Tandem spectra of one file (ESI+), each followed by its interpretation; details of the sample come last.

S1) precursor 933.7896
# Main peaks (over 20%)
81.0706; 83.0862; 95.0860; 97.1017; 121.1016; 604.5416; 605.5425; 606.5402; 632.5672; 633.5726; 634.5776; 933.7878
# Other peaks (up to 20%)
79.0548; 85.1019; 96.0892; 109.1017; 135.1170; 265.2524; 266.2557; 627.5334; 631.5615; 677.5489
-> The ion is C59H106NaO6+. Another ion of the same compound would help confirm this. Estimated probability 0.92. tR 33.3 min.
Peak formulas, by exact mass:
  m/z 933.7878 C59H106NaO6+ (precursor)
  m/z 677.5489 C43H74NaO4+
  m/z 627.5334 C39H72NaO4+
  m/z 606.5402 C42H70O2+•
  m/z 135.1170 C10H15+
  m/z 121.1016 C9H13+
  m/z 109.1017 C8H13+
  m/z 97.1017 C7H13+
  m/z 95.0860 C7H11+
  m/z 85.1019 C6H13+
  m/z 83.0862 C6H11+
  m/z 81.0706 C6H9+
  m/z 79.0548 C6H7+

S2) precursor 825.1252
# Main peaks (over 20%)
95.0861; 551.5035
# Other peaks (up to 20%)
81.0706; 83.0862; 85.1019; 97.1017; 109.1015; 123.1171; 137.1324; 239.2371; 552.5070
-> By mass alone: 123.1171 C9H15+, 109.1015 C8H13+, 97.1017 C7H13+, 95.0861 C7H11+, 85.1019 C6H13+, 83.0862 C6H11+, 81.0706 C6H9+. tR 33.0 min.

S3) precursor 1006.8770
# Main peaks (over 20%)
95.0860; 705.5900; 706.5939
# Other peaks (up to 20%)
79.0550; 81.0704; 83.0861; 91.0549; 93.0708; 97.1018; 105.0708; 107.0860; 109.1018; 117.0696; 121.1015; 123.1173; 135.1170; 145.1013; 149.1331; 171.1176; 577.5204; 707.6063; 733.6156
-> By mass alone: 145.1013 C11H13+, 135.1170 C10H15+, 121.1015 C9H13+, 109.1018 C8H13+, 107.0860 C8H11+, 97.1018 C7H13+, 95.0860 C7H11+, 93.0708 C7H9+, 91.0549 C7H7+, 83.0861 C6H11+, 81.0704 C6H9+, 79.0550 C6H7+. tR 33.0 min.

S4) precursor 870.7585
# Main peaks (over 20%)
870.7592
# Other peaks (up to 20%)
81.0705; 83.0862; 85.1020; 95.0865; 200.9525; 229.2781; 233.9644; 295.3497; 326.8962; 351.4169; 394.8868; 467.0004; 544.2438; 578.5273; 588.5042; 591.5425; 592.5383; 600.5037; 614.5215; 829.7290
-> Best ion formula, uncertain: C54H102NaO6+. What was isolated is the M+1 isotope of that ion. tR 32.9 min.

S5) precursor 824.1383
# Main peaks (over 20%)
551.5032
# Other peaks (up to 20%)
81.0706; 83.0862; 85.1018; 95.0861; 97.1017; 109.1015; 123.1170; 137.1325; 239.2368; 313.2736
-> By mass alone: 123.1170 C9H15+, 109.1015 C8H13+, 97.1017 C7H13+, 95.0861 C7H11+, 85.1018 C6H13+, 83.0862 C6H11+, 81.0706 C6H9+. tR 33.1 min.

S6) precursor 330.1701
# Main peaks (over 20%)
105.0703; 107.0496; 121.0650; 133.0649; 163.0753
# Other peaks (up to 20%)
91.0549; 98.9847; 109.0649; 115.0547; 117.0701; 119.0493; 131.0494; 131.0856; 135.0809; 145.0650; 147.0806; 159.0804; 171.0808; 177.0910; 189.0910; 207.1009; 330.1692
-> Tentatively c1cc(OCC2CO2)ccc1Cc1ccc(OCC2CO2)cc1 or a related isomer (C19H20O4, [M+NH4]+). Estimated probability 0.57. tR 33.3 min.
Ranked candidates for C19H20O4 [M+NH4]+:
  c1cc(OCC2CO2)ccc1Cc1ccc(OCC2CO2)cc1 (0.18)
  c1ccc(OCC2CO2)c(Cc2ccccc2OCC2CO2)c1 (0.12)
  c1ccc(OCC2CO2)c(Cc2ccc(OCC3CO3)cc2)c1 (0.07)
  something else (0.63)
Peak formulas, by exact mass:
  m/z 330.1692 C19H24NO4+ (precursor)
  m/z 189.0910 C12H13O2+
  m/z 177.0910 C11H13O2+
  m/z 171.0808 C12H11O+
  m/z 163.0753 C10H11O2+
  m/z 159.0804 C11H11O+
  m/z 147.0806 C10H11O+
  m/z 145.0650 C10H9O+
  m/z 135.0809 C9H11O+
  m/z 133.0649 C9H9O+
  m/z 131.0856 C10H11+
  m/z 131.0494 C9H7O+
  m/z 121.0650 C8H9O+
  m/z 119.0493 C8H7O+
  m/z 107.0496 C7H7O+
  m/z 105.0703 C8H9+
  m/z 91.0549 C7H7+

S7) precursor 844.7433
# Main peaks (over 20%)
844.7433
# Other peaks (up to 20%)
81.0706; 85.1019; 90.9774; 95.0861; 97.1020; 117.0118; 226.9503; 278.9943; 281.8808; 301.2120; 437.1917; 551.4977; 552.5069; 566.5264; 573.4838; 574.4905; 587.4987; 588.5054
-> The ion is C52H100NaO6+. What was isolated is the M+1 isotope of that ion. tR 33.0 min.

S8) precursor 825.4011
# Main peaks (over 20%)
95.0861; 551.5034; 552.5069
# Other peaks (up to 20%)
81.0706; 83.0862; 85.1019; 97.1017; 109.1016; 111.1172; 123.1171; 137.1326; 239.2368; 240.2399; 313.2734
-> By mass alone: 123.1171 C9H15+, 109.1016 C8H13+, 97.1017 C7H13+, 95.0861 C7H11+, 85.1019 C6H13+, 83.0862 C6H11+, 81.0706 C6H9+. tR 33.1 min.

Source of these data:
Sample origin: Homo sapiens
Instrument: Exactive (Thermo Scientific)
Study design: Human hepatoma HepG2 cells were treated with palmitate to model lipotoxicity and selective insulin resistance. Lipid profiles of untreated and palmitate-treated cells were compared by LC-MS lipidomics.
This injection: material: hepatoma cells; treatment: palmitate; strain: HepG2; extract: chloroform/methanol
Project: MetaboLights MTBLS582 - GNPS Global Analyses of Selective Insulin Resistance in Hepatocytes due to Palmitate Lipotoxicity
Tags: Homo sapiens
